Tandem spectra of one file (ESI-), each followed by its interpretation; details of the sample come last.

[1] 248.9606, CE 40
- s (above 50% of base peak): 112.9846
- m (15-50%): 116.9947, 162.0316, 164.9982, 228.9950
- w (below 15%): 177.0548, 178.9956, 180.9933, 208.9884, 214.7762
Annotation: No annotation. The spectrum may be mixed. RT = 320 s

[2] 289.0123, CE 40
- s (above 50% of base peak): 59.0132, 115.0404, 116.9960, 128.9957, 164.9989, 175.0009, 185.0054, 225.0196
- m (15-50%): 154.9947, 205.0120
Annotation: No confident match or formula. The spectrum may be mixed. RT = 320 s

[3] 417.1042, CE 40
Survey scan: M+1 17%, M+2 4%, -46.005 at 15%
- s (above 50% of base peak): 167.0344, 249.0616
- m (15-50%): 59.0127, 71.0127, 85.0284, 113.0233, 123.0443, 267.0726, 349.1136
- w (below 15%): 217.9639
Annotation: Ranked ion formulas (unconfirmed): C18H17N4O8- 0.13. RT = 321 s

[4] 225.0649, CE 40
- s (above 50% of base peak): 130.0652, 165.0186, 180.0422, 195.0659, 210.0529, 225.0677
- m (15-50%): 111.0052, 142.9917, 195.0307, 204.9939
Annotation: Mass differences fit CH3NO to 180.0422. The spectrum may be mixed. RT = 321 s

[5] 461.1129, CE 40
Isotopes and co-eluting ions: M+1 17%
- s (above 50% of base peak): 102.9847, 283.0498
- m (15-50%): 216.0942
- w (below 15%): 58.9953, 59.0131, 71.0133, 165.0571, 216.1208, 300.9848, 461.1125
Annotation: Best ion formula, uncertain: C19H25O11S-. This ion alone may not settle the call. RT = 321 s

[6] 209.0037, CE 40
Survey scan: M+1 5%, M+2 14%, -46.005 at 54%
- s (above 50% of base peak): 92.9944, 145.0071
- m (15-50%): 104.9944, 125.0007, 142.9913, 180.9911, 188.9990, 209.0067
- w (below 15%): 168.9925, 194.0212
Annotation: Best ion formula, uncertain: C5H3F6O2-. Estimated probability 0.52. RT = 321 s.
Fragment ions: m/z 92.9944 C3F3- | m/z 104.9944 C4F3- | m/z 125.0007 C4HF4- loss of CH2F2O2 | m/z 142.9913 C4F5- loss of CH3FO2 | m/z 145.0071 C4H2F5- loss of CHFO2

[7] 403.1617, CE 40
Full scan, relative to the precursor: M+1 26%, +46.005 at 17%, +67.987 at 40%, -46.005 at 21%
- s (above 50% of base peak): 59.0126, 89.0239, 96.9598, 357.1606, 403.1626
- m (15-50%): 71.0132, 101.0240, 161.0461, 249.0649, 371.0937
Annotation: Unassigned. RT = 322 s

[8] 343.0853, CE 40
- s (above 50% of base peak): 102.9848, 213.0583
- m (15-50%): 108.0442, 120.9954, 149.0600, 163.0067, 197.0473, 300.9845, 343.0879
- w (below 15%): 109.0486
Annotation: Not annotated. The spectrum may be mixed. RT = 322 s

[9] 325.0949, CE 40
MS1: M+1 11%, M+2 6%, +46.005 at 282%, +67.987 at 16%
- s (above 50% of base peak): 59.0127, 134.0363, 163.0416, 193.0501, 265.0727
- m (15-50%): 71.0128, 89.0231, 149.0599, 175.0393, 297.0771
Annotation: Mass differences fit C2H4O2 to 265.0727, C6H10O5 to 163.0416. Ranked ion formulas (unconfirmed): C16H13N4O4- 0.19. RT = 322 s

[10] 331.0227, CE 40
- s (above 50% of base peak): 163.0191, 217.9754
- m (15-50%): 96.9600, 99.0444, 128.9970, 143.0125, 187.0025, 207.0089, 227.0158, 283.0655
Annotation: Not annotated. The spectrum may be mixed. RT = 322 s

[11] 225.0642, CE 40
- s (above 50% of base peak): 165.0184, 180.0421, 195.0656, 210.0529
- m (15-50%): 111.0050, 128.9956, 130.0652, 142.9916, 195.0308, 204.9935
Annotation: Best ion formula, uncertain: C11H10N2NaO2-. This ion alone may not settle the call. The spectrum may be mixed. RT = 322 s

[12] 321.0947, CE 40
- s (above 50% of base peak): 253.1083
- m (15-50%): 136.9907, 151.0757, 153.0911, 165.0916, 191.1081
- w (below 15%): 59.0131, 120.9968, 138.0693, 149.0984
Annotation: No annotation. The spectrum may be mixed. RT = 322 s

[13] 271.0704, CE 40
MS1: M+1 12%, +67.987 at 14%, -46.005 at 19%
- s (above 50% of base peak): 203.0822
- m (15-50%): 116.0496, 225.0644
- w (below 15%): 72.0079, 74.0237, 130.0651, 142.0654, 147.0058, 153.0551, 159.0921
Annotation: Best ion formula, uncertain: C12H12N2NaO4-. This ion alone may not settle the call. Estimated probability 0.88. RT = 323 s.
Fragment ions: m/z 72.0079 C2H2NO2- | m/z 74.0237 C2H4NO2- | m/z 116.0496 C8H6N- | m/z 130.0651 C9H8N- | m/z 142.0654 C10H8N- | m/z 147.0058 C6H4NaO3- | m/z 153.0551 C8H9O3- | m/z 159.0921 C10H11N2- | m/z 203.0822 C11H11N2O2- loss of CHNaO2

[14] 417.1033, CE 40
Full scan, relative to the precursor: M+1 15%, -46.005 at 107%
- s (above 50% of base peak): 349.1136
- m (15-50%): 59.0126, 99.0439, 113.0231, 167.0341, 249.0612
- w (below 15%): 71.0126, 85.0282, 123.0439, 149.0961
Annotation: No confident match or formula. RT = 323 s

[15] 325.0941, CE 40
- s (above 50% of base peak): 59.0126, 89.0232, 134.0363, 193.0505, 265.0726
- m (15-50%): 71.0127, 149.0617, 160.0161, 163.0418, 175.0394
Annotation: Mass differences fit C5H8O4 to 193.0505. Ranked ion formulas (unconfirmed): C16H13N4O4- 0.60. Under C16H13N4O4-: fragment formulas: 175.0394 C10H7O3-, 89.0232 C3H5O3-, 71.0127 C3H3O2-, 59.0126 C2H3O2-. The spectrum may be mixed. RT = 323 s

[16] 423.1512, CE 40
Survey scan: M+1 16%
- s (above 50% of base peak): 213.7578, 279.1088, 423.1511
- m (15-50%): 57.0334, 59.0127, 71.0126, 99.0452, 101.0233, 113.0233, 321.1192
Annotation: Mass differences fit C12H20O10 to 99.0452. RT = 323 s

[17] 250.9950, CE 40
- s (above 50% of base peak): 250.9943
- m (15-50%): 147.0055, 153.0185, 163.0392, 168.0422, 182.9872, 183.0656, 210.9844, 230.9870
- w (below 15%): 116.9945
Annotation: Best ion formula, uncertain: C7H2F7O2-. A better scan would help confirm this. The spectrum may be mixed. RT = 323 s

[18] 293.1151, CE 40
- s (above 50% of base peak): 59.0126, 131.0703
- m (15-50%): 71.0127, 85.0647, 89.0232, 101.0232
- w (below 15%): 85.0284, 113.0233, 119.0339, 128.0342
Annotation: Unknown. The spectrum may be mixed. RT = 323 s

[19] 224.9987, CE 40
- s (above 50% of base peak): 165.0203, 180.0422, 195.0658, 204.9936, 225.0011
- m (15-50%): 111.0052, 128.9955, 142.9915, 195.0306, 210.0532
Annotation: Not annotated. The spectrum may be mixed. RT = 324 s

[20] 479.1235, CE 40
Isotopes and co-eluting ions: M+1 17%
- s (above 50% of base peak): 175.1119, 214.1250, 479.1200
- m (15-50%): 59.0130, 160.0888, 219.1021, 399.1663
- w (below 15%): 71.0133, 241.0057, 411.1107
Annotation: C19H27O12S-; most likely C19H28O12S as [M-H]-. No structure assigned. Estimated probability 0.82. RT = 324 s.
Fragment ions: m/z 59.0130 C2H3O2- | m/z 71.0133 C3H3O2- | m/z 160.0888 C11H12O-• | m/z 175.1119 C12H15O- | m/z 219.1021 C13H15O3- | m/z 479.1200 C19H27O12S- (precursor)

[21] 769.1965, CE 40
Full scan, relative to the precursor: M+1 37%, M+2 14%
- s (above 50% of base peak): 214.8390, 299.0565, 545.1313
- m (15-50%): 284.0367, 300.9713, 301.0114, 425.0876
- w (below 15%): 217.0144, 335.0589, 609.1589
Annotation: Composition C37H37O18-; not identified further. A better scan would help confirm this. RT = 326 s

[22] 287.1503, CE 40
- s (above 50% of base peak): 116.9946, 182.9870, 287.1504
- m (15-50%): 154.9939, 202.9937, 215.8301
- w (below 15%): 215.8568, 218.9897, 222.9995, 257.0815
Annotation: Not annotated. The spectrum may be mixed. RT = 327 s

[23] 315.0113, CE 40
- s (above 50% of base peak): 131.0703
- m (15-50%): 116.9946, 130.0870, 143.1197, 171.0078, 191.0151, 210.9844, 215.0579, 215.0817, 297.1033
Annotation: Best ion formula, uncertain: C8H6F7O5-. This ion alone may not settle the call. The spectrum may be mixed. RT = 327 s

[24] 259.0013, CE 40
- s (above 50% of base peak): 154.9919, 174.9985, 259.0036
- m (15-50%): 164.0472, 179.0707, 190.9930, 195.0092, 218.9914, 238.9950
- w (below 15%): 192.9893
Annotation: No confident match or formula. The spectrum may be mixed. RT = 327 s

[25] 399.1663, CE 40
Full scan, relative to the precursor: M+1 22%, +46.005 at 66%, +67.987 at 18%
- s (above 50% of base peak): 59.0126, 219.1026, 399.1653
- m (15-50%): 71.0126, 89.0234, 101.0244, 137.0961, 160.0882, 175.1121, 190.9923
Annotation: Composition C19H27O9-; not identified further. This ion alone may not settle the call. Estimated probability 0.96. RT = 327 s.
Fragment ions: m/z 59.0126 C2H3O2- | m/z 71.0126 C3H3O2- | m/z 89.0234 C3H5O3- | m/z 101.0244 C4H5O3- | m/z 137.0961 C9H13O- | m/z 160.0882 C11H12O-• | m/z 175.1121 C12H15O- | m/z 399.1653 C19H27O9- (precursor)

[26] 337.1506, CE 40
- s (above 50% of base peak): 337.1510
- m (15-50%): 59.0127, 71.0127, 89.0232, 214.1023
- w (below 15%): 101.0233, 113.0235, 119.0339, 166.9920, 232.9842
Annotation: Unknown. The spectrum may be mixed. RT = 327 s

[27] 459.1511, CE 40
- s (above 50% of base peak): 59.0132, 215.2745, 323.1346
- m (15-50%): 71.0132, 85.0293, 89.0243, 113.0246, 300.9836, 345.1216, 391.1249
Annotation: Unassigned. The spectrum may be mixed. RT = 327 s

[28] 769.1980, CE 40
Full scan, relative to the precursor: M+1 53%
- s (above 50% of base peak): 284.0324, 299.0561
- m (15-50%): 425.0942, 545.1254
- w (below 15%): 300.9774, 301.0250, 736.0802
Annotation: Best ion formula, uncertain: C37H37O18-. A better scan would help confirm this. RT = 328 s

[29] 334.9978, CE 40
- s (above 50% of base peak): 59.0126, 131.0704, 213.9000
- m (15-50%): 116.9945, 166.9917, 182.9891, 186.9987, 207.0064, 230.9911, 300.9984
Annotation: Unassigned. The spectrum may be mixed. RT = 328 s

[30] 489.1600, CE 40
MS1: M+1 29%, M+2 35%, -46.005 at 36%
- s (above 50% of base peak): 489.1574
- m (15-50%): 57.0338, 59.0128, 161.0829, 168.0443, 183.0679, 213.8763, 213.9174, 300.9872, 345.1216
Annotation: Best ion formula, uncertain: C21H29O13-. A better scan would help confirm this. RT = 328 s

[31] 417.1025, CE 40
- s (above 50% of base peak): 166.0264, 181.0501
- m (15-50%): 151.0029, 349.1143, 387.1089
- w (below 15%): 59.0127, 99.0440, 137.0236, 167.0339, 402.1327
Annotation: Composition C17H21O12-; not identified further. A better scan would help confirm this. Estimated probability 0.98. The spectrum may be mixed. RT = 329 s.
Fragment ions: m/z 59.0127 C2H3O2- | m/z 99.0440 C5H7O2- | m/z 137.0236 C7H5O3- | m/z 166.0264 C8H6O4-• | m/z 167.0339 C8H7O4- | m/z 181.0501 C9H9O4-

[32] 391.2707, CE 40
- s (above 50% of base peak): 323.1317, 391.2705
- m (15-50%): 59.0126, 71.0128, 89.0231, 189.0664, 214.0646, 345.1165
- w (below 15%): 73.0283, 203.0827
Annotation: Not annotated. The spectrum may be mixed. RT = 329 s

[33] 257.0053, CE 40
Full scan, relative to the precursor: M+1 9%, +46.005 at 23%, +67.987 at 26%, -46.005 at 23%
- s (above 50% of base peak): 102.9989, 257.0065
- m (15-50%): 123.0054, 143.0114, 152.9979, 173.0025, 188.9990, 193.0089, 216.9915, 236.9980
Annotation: Mass differences fit HF to 236.9980. RT = 329 s

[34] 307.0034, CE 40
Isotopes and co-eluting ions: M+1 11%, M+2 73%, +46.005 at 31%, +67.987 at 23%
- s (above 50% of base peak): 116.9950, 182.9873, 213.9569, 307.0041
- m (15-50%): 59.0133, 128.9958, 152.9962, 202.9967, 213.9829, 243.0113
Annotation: Not annotated. RT = 329 s

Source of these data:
Species: Triticum aestivum
Acquired on: Thermo Q Exactive HF-X Orbitrap
Preparation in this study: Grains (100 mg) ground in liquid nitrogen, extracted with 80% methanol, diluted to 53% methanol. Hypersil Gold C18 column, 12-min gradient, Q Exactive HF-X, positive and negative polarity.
Method: negative polarity, C18
Material: grain
Extract: 80% methanol
Strain: Zhengmai 7698
Sample metadata: chromatography: Reversed phase; Thermo Hypersil GOLD C18 (100 x 2.1mm, 1.9um)
Dataset: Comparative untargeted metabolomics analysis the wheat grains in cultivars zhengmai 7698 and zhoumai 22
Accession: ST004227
